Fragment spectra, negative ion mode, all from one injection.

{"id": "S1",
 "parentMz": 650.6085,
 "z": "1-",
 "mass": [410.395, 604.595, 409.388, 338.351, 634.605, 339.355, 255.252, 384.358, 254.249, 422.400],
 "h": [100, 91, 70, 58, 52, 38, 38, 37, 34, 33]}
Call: Tentative composition C41H80NO4-. Some main peaks are unassigned, so the spectrum may be mixed. Observed at 1095 s. Energy setting: 30.

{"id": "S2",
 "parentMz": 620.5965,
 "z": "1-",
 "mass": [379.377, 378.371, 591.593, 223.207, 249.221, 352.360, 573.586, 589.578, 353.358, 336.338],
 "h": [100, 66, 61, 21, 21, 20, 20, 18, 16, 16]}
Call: Tentative composition C40H78NO3-. This ion alone may not settle the call. Observed at 1102 s. Energy setting: 30.

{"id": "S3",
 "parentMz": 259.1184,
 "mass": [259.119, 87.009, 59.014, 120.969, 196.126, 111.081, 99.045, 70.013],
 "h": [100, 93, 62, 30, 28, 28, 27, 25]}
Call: Likely formula C11H18O4 ([M+HCOO]-, ion C12H19O6-). Observed at 1100 s. Energy setting: 30.
Assigned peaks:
- m/z 59.014 C2H3O2-
- m/z 87.009 C3H3O3-
- m/z 99.045 C5H7O2-
- m/z 111.081 C7H11O-
- m/z 259.119 C12H19O6- precursor

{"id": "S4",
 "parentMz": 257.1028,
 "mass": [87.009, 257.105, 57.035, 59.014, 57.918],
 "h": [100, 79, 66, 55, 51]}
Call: Likely formula C12H18O6 ([M-H]-, ion C12H17O6-). The spectrum may be mixed. Observed at 1102 s. Energy setting: 30.
Assigned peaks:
- m/z 57.035 C3H5O-
- m/z 59.014 C2H3O2-
- m/z 87.009 C3H3O3-
- m/z 257.105 C12H17O6- precursor

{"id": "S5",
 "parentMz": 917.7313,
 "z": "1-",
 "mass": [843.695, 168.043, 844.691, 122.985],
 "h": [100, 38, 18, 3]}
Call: Tentatively the lipid SM 44:1;O3 (C49H99N2O7P, [M+CH3COO]-). Observed at 1101 s. Energy setting: 30.
Assigned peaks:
- m/z 168.043 C4H11NO4P-
- m/z 843.695 C48H96N2O7P- (C3H6O2 lost)

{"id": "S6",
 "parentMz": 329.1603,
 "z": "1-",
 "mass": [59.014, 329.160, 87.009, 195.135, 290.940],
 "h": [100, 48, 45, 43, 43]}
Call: Tentative composition C16H25O7-. Observed at 1095 s. Energy setting: 30.
Assigned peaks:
- m/z 59.014 C2H3O2-
- m/z 87.009 C3H3O3-
- m/z 329.160 C16H25O7- precursor

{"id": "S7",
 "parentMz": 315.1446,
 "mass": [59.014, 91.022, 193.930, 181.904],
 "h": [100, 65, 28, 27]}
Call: Tentative composition C15H23O7-. This scan alone may not settle the call. Observed at 1095 s. Energy setting: 30.

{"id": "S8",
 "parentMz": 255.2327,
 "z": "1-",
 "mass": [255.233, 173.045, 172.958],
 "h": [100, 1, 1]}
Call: Tentative composition C16H31O2-. This scan alone may not settle the call. Observed at 1095 s. Energy setting: 30.

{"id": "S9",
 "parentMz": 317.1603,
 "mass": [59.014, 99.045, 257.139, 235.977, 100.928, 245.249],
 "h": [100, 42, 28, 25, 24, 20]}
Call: Tentative composition C15H25O7-. Observed at 1099 s. Energy setting: 30.
Assigned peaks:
- m/z 59.014 C2H3O2-
- m/z 99.045 C5H7O2-
- m/z 257.139 C13H21O5- (C2H4O2 lost)

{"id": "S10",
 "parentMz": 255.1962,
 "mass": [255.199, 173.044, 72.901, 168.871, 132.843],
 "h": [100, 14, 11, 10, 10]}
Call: Tentative composition C15H27O3-. This scan alone may not settle the call. The spectrum may be mixed. Observed at 1100 s. Energy setting: 30.

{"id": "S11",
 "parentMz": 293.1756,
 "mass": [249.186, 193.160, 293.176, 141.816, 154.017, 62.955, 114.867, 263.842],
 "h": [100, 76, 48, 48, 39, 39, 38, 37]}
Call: Tentative composition C17H25O4-. Observed at 1099 s. Energy setting: 30.

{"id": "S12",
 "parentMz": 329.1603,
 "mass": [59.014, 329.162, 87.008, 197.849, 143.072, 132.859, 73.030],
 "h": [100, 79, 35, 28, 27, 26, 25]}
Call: Tentative composition C16H25O7-. This scan alone may not settle the call. Observed at 1102 s. Energy setting: 30.
Assigned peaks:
- m/z 59.014 C2H3O2-
- m/z 73.030 C3H5O2-
- m/z 87.008 C3H3O3-
- m/z 143.072 C7H11O3-
- m/z 329.162 C16H25O7- precursor

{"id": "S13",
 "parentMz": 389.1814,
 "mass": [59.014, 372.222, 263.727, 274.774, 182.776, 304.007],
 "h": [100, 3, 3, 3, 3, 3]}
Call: Tentative composition C18H29O9-. The spectrum may be mixed. Observed at 1095 s. Energy setting: 30.
Assigned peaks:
- m/z 59.014 C2H3O2-

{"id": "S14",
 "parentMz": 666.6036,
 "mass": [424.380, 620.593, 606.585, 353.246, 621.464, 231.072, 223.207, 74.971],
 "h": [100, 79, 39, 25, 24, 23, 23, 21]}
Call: Composition C41H80NO5-; not identified further. This scan alone may not settle the call. Observed at 1097 s. Energy setting: 30.

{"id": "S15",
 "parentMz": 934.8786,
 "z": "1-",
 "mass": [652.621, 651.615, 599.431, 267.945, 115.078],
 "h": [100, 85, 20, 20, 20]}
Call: Tentative composition C59H116NO6-. This scan alone may not settle the call. Observed at 1100 s. Energy setting: 30.

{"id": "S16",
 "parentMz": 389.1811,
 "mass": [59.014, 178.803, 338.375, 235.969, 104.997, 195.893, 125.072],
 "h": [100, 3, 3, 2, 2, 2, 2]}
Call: Tentative composition C18H29O9-. The spectrum may be mixed. Observed at 1101 s. Energy setting: 30.
Assigned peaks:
- m/z 59.014 C2H3O2-

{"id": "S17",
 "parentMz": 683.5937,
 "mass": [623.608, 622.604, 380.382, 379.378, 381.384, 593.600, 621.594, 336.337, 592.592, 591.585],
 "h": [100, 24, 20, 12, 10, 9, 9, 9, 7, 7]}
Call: Likely inorganic or metal-containing ion. Observed at 1096 s. Energy setting: 30.

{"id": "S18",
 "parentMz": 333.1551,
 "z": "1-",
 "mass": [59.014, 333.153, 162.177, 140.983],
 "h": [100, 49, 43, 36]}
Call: Tentative composition C15H25O8-. Observed at 1097 s. Energy setting: 30.
Assigned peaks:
- m/z 59.014 C2H3O2-
- m/z 333.153 C15H25O8- precursor

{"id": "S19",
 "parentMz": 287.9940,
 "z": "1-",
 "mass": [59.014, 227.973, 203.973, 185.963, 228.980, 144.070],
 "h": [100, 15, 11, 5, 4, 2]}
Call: Mass differences fit C2H4O2 to 227.973. Formula candidates: C8H8N3O5P2- 0.40; C10H8Cl2N3O3- 0.28. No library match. Observed at 1098 s. Energy setting: 30.

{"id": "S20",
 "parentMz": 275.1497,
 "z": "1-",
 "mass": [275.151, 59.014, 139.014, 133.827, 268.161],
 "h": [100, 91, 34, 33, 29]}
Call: Tentative composition C13H23O6-. Observed at 1102 s. Energy setting: 30.

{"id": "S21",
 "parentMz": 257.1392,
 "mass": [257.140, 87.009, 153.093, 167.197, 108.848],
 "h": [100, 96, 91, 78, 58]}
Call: Tentative composition C13H21O5-. This scan alone may not settle the call. The spectrum may be mixed. Observed at 1095 s. Energy setting: 30.

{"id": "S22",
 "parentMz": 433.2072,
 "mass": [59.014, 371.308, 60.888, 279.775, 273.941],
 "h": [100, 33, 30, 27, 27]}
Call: Tentative composition C20H33O10-. Some main peaks are unassigned, so the spectrum may be mixed. Observed at 1100 s. Energy setting: 30.

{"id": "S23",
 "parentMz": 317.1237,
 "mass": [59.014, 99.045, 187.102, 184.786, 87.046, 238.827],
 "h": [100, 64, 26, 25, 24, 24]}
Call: Tentative composition C14H21O8-. The spectrum may be mixed. Observed at 1096 s. Energy setting: 30.
Assigned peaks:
- m/z 59.014 C2H3O2-
- m/z 87.046 C4H7O2-
- m/z 99.045 C5H7O2-

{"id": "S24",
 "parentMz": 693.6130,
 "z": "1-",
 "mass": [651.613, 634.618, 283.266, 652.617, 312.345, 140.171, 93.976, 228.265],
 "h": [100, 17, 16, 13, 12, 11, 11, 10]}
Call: Likely inorganic or metal-containing ion. This scan alone may not settle the call. Observed at 1098 s. Energy setting: 30.

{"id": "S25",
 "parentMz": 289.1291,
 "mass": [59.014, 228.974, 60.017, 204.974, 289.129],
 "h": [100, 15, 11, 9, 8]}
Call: Tentative composition C13H21O7-. This scan alone may not settle the call. The spectrum may be mixed. Observed at 1095 s. Energy setting: 30.
Assigned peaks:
- m/z 59.014 C2H3O2-
- m/z 289.129 C13H21O7- precursor

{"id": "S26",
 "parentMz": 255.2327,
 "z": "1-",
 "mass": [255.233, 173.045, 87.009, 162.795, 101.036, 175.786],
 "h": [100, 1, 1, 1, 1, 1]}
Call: Tentative composition C16H31O2-. This scan alone may not settle the call. Observed at 1101 s. Energy setting: 30.

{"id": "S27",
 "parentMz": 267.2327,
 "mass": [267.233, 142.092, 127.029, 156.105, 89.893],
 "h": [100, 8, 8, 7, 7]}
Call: Composition C17H31O2-; not identified further. Possibly formed in the source. Observed at 1100 s. Energy setting: 30.

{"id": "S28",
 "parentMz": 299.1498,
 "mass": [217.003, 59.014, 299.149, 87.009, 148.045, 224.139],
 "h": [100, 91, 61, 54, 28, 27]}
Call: Tentative composition C15H23O6-. This ion alone may not settle the call. The spectrum may be mixed. Observed at 1101 s. Energy setting: 30.

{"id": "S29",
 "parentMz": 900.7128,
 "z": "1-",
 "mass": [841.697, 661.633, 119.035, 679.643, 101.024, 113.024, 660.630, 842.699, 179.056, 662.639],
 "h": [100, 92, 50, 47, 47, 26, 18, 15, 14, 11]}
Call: Tentative composition C51H98NO11-. Observed at 1101 s. Energy setting: 30.

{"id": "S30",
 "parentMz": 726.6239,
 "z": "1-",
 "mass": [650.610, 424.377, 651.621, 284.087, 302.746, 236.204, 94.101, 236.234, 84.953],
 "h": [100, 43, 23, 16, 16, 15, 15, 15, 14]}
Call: Tentative composition C43H84NO7-. Observed at 1097 s. Energy setting: 30.

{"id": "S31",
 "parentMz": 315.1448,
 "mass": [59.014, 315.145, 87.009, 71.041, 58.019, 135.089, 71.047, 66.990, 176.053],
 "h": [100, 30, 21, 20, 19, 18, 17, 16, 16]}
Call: Composition C15H23O7-; not identified further. This scan alone may not settle the call. Observed at 1102 s. Energy setting: 30.
Assigned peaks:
- m/z 59.014 C2H3O2-
- m/z 87.009 C3H3O3-
- m/z 315.145 C15H23O7- precursor

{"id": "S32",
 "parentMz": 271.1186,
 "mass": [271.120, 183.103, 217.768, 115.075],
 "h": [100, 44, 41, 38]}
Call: Tentative composition C13H19O6-. This scan alone may not settle the call. Observed at 1097 s. Energy setting: 30.

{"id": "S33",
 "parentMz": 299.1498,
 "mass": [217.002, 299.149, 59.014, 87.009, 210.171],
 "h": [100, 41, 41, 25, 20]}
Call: Tentative composition C15H23O6-. This ion alone may not settle the call. The spectrum may be mixed. Observed at 1095 s. Energy setting: 30.

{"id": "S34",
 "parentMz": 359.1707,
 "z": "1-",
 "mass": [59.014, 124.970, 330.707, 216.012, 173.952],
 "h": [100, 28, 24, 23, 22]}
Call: Tentative composition C17H27O8-. Observed at 1096 s. Energy setting: 30.
Assigned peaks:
- m/z 59.014 C2H3O2-

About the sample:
Organism or sample type: Caenorhabditis elegans
Acquired on: Thermo Orbitrap ID-X Tribrid
Time: day 1 adult
Material: whole worms (day 1 adults)
Medium: NGM plates with OP50, 51 mM NaCl
Genotype: wild type
Method: negative mode lipidomics, C18
Run details: sample source: C.Elegans tissue
Data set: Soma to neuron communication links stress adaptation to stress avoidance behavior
